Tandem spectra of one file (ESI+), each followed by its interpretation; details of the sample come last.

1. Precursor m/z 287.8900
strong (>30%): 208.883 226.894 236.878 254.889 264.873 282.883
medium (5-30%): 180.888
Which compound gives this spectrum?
Likely inorganic or metal-containing ion. tR 2.2 min.

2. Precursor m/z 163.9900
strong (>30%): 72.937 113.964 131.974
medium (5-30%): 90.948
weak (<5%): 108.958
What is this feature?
Likely inorganic or metal-containing ion. tR 2.2 min.

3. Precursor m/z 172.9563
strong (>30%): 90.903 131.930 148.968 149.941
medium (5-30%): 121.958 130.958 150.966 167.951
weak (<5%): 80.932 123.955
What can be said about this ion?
Likely inorganic or metal-containing ion. tR 2.3 min.

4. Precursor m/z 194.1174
strong (>30%): 135.044 [C8H7O2+ (C3H9N lost)] 194.118 [C11H16NO2+ (precursor)]
medium (5-30%): 57.070 [C4H9+ (C7H7NO2 lost)] 58.066 [C3H8N+ (C8H8O2 lost)] 109.101 [C8H13+ (C3H3NO2 lost)] 109.959 111.968 129.979 188.924
weak (<5%): 170.943
Identity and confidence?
Ion C11H16NO2+, likely [M]+ of C11H16NO2; structure open. tR 2.3 min.
Chance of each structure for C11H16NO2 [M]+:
  (4-carboxyphenyl)methyl-trimethylazanium, C[N+](C)(C)Cc1ccc(C(=O)O)cc1, p=46%
  none of these, p=54%

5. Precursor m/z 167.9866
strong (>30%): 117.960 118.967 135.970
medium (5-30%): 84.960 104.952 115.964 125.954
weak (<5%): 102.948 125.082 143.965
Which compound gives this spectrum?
Likely inorganic or metal-containing ion. tR 2.3 min.

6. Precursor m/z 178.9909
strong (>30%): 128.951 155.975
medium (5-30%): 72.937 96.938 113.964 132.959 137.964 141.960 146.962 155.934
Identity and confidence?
Likely inorganic or metal-containing ion. tR 2.4 min.

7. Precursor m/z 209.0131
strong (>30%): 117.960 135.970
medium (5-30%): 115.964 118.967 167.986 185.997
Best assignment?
Likely inorganic or metal-containing ion. tR 2.4 min.

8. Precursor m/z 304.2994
strong (>30%): 91.054 [C7H7+] 304.300 [C21H38N+ (precursor)]
medium (5-30%): 58.066 [C3H8N+] 80.050 [C5H6N+] 90.977 212.237 [C14H30N+ (C7H8 lost)] 258.886
weak (<5%): 171.016 293.020
Annotation?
[M]+ of C21H38N; a weak lead is Benzododecinium, CCCCCCCCCCCC[N+](C)(C)Cc1ccccc1 or something close to it. tR 2.5 min.
Chance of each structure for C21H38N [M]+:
  Benzododecinium, CCCCCCCCCCCC[N+](C)(C)Cc1ccccc1, p=55%
  none of these, p=45%

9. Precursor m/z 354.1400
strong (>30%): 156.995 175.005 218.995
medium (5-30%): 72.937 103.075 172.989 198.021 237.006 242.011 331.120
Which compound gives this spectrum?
Reads as iron adduct ion (FeC13H32NO4S+). tR 2.5 min.

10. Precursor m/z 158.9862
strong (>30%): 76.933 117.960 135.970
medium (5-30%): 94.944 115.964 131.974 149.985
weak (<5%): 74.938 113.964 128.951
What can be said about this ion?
Likely inorganic or metal-containing ion. tR 2.5 min.

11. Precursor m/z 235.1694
strong (>30%): 235.169 [C15H23O2+ (precursor)]
medium (5-30%): 57.070 [C4H9+ (C11H14O2 lost)] 179.107 [C11H15O2+ (C4H8 lost)]
weak (<5%): 113.964 180.110 207.032 211.941
What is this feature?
[M+H]+ of C15H22O2; a weak lead is 3,5-Ditert-butyl-4-hydroxybenzaldehyde, CC(C)(C)c1cc(C=O)cc(C(C)(C)C)c1O or something close to it. tR 2.5 min.
Chance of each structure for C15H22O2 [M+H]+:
  3,5-Ditert-butyl-4-hydroxybenzaldehyde, CC(C)(C)c1cc(C=O)cc(C(C)(C)C)c1O, p=49%
  3,5-Di-tert-butylsalicylaldehyde, CC(C)(C)c1cc(C=O)c(O)c(C(C)(C)C)c1, p=6%
  none of these, p=45%

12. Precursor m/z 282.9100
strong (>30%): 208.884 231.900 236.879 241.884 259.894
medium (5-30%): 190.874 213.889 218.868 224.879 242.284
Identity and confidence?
Likely inorganic or metal-containing ion. tR 2.6 min.

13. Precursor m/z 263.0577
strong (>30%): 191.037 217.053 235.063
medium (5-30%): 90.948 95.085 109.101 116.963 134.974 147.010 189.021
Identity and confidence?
Reads as iron adduct ion (FeC9H19O5+). This scan alone may not settle the call. tR 2.6 min.

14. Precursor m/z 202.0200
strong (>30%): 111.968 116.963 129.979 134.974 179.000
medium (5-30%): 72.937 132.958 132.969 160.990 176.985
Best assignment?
Likely inorganic or metal-containing ion. tR 2.6 min.

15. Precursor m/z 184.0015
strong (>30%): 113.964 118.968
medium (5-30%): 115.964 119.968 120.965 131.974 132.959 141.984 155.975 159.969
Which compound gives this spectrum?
Likely inorganic or metal-containing ion. This scan alone may not settle the call. tR 2.7 min.

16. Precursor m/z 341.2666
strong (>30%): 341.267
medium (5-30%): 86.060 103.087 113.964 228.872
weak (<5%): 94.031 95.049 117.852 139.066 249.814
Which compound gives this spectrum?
Best ion formula, uncertain: C18H38NaO4+. Another ion of the same compound would help confirm this. tR 2.7 min.

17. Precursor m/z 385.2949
strong (>30%): 109.101 [C8H13+] 127.112 [C8H15O+]
medium (5-30%): 81.070 [C6H9+] 92.052 101.060 [C5H9O2+] 180.834 258.249 329.175 347.189 385.291 [C22H41O5+ (precursor)]
Annotation?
Best ion formula, uncertain: C22H41O5+. tR 2.7 min.

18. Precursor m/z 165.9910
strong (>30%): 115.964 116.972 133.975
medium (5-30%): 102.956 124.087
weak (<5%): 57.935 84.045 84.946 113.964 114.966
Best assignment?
Likely inorganic or metal-containing ion. tR 2.7 min.

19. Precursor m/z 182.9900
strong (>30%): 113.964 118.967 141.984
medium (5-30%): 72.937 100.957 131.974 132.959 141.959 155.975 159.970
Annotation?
Likely inorganic or metal-containing ion. tR 2.7 min.

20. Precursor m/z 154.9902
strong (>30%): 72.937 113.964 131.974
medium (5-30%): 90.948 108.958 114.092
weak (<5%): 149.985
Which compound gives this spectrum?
Likely inorganic or metal-containing ion. tR 2.7 min.

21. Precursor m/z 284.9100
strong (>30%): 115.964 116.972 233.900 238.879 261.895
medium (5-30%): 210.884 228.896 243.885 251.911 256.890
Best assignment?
Likely inorganic or metal-containing ion. tR 3.1 min.

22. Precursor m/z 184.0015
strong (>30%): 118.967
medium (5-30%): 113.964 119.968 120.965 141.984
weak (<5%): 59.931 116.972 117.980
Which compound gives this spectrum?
Likely inorganic or metal-containing ion. tR 3.2 min.

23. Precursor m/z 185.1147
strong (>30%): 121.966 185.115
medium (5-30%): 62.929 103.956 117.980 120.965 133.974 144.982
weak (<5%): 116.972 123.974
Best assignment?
Likely inorganic or metal-containing ion. tR 3.4 min.

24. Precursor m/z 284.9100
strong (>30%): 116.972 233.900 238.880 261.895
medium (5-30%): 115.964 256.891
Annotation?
Likely inorganic or metal-containing ion. tR 3.8 min.

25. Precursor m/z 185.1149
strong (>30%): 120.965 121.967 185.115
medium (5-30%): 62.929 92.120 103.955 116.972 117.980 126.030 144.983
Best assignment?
Likely inorganic or metal-containing ion. tR 4.0 min.

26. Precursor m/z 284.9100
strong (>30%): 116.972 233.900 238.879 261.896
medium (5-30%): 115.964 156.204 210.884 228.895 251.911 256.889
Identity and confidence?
Likely inorganic or metal-containing ion. tR 4.3 min.

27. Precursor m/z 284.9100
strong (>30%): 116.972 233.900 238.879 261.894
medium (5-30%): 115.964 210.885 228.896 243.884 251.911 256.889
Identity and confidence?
Likely inorganic or metal-containing ion. tR 4.8 min.

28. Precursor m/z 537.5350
strong (>30%): 281.296 [C18H37N2+] 282.279 [C18H36NO+]
medium (5-30%): 83.928 156.101 [C8H14NO2+] 226.183 273.179 299.307 [C18H39N2O+]
Best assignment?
[M+H]+ of C34H68N2O2; a weak lead is N-[2-(hexadecanoylamino)ethyl]hexadecanamide, CCCCCCCCCCCCCCCC(=O)NCCNC(=O)CCCCCCCCCCCCCCC or something close to it. tR 5.0 min.
Chance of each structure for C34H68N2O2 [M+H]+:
  N-[2-(hexadecanoylamino)ethyl]hexadecanamide, CCCCCCCCCCCCCCCC(=O)NCCNC(=O)CCCCCCCCCCCCCCC, p=42%
  2-hexyl-N-[2-(2-hexyldecanoylamino)ethyl]decanamide, CCCCCCCCC(CCCCCC)C(=O)NCCNC(=O)C(CCCCCC)CCCCCCCC, p=4%
  none of these, p=54%

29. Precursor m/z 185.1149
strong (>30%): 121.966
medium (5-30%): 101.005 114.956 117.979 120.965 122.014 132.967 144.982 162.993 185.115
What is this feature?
Likely inorganic or metal-containing ion. tR 5.3 min.

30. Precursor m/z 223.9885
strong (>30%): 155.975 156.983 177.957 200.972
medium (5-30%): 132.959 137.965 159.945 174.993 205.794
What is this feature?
Likely inorganic or metal-containing ion. tR 5.7 min.

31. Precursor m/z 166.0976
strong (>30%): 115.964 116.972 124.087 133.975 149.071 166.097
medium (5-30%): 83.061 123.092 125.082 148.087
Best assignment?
Composition C8H12N3O+; not identified further. This scan alone may not settle the call. tR 5.7 min.

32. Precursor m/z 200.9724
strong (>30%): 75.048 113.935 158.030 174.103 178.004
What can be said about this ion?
Likely inorganic or metal-containing ion. This scan alone may not settle the call. tR 5.7 min.

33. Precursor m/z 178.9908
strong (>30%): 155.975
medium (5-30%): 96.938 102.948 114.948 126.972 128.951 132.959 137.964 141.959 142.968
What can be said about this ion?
Likely inorganic or metal-containing ion. This scan alone may not settle the call. tR 5.8 min.

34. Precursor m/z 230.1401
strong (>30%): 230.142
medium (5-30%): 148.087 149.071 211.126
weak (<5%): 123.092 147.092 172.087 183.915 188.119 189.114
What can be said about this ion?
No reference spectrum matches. Formula: undetermined. tR 5.8 min.

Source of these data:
MS platform: Q Exactive
This injection: method: reverse phase C18, positive ESI, Q Exactive; run type: blank
Project: ABX 3D Mouse Plates 1-16
